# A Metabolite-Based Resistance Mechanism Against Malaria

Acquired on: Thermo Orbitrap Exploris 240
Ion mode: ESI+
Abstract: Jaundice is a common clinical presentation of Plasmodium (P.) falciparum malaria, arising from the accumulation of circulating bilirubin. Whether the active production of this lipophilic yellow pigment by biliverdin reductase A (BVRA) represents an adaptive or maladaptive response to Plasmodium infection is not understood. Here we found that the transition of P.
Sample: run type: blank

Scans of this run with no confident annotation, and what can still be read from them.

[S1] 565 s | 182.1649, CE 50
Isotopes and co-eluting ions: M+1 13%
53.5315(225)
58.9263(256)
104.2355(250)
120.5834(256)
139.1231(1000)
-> Ion formula probably C10H20N3+.

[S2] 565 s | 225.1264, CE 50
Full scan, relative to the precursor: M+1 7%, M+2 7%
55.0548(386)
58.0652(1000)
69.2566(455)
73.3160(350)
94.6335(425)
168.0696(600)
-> Fragment formulas: 168.0696 C5H14NO3S+, 58.0652 C3H8N+, 55.0548 C4H7+. Likely formula C8H20N2O3S ([M+H]+, ion C8H21N2O3S+).

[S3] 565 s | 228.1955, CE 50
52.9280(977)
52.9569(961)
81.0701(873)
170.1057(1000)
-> Ion formula probably C13H26NO2+. Much of the strong signal is not assigned to this ion. The spectrum may be mixed.

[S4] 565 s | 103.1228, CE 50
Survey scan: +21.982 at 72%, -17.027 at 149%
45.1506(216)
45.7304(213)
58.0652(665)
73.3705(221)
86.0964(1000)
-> Neutral losses: NH3 to 86.0964, C2H7N to 58.0652. Fragment formulas: 86.0964 C5H12N+, 58.0652 C3H8N+. Likely formula C5H14N2 ([M+H]+, ion C5H15N2+). Likely class: Organonitrogen compounds.
Ranked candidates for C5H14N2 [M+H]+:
- Dimethylaminopropylamine, CN(C)CCCN 33%
- N'-ethylpropane-1,3-diamine, CCNCCCN 4%
- not listed 63%

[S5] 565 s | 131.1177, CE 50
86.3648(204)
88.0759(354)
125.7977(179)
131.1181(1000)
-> The ion is C6H15N2O+. A better scan would help confirm this. The spectrum may be mixed.

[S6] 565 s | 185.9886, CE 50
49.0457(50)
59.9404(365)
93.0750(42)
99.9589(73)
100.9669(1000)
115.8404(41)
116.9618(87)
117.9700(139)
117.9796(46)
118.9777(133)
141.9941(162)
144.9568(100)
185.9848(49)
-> Likely inorganic or metal-containing ion. The spectrum may be mixed.

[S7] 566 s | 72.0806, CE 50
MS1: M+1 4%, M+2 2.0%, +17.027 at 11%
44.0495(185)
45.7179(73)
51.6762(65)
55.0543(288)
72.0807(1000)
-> Neutral losses: NH3 to 55.0543, C2H4 to 44.0495. Assigned ions: 55.0543 C4H7+, 44.0495 C2H6N+. Likely formula C4H9N ([M+H]+, ion C4H10N+).
Ranked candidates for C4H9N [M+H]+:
- Pyrrolidine, C1CCNC1 18%
- butan-1-imine, CCCC=N 3%
- not listed 79%

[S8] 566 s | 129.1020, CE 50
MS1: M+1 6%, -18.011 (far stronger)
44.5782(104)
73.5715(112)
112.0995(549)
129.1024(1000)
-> The ion is C6H13N2O+. A better scan would help confirm this.
Ranked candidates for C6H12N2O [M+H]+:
- N-(3,4,5,6-tetrahydro-2H-azepin-7-yl)hydroxylamine, ONC1=NCCCCC1 25%
- not listed 75%
